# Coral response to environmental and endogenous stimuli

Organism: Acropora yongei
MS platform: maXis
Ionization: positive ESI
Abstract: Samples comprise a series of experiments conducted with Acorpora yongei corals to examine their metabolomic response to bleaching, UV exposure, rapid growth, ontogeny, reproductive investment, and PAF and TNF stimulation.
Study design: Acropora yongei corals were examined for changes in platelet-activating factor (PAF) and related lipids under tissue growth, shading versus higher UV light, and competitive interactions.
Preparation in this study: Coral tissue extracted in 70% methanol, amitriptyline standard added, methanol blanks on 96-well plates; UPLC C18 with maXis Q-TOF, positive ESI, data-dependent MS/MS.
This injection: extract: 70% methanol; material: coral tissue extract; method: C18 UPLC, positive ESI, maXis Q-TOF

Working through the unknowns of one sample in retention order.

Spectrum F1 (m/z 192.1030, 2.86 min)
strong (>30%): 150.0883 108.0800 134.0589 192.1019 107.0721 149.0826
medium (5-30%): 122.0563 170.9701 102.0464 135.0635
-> Tentative composition C11H14NO2+. Some main peaks are unassigned, so the spectrum may be mixed.

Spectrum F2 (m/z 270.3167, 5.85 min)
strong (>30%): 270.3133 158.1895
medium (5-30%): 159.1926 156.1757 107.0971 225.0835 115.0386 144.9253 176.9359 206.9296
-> Tentative composition C18H40N+.
Peaks: 156.1757: C10H22N+; 158.1895: C10H24N+; 270.3133: C18H40N+ precursor

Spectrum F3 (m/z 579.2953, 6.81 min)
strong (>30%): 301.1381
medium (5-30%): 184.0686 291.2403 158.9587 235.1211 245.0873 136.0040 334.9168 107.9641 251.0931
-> Tentative composition C32H44NaO8+. Another ion of the same compound would help confirm this.
Peaks: 251.0931: C13H15O5+; 301.1381: C16H22NaO4+

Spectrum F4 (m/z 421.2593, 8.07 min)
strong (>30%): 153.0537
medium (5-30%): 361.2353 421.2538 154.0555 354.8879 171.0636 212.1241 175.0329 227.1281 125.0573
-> Tentative composition C24H37O6+.
Peaks: 153.0537: C8H9O3+; 171.0636: C8H11O4+; 227.1281: C12H19O4+; 361.2353: C22H33O4+; 421.2538: C24H37O6+ precursor

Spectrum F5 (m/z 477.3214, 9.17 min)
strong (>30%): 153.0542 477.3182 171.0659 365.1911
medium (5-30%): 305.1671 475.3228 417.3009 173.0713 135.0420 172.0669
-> C26H46NaO6+; most likely C26H46O6 as [M+Na]+. No structure assigned. This scan alone may not settle the call.
Peaks: 135.0420: C6H8NaO2+; 153.0542: C8H9O3+; 171.0659: C8H11O4+; 365.1911: C18H30NaO6+; 477.3182: C26H46NaO6+ precursor

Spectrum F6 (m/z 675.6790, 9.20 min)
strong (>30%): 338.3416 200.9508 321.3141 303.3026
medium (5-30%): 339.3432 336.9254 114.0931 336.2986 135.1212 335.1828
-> Tentative composition C44H87N2O2+. Another ion of the same compound would help confirm this.

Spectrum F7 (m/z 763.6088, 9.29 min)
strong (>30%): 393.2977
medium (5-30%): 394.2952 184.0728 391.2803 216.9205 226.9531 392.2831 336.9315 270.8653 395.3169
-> The ion is C44H84NaO8+. This scan alone may not settle the call.
